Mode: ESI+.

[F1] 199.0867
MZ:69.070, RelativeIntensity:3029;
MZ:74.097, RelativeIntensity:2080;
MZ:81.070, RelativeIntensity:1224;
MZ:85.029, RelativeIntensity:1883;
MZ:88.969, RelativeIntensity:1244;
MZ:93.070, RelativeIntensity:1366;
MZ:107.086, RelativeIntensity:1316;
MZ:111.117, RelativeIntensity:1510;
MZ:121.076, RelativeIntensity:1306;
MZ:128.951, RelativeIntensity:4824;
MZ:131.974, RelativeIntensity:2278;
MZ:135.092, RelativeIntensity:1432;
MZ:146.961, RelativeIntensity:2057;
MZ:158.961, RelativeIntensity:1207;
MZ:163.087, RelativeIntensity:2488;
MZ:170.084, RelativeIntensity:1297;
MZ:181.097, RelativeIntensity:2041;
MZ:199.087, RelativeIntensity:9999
Ion formula probably C12H11N2O+. A better scan would help confirm this. Retention time: 0.4 min.

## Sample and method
Organism: Homo sapiens
MS platform: Q Exactive
This injection: material: human milk
Accession: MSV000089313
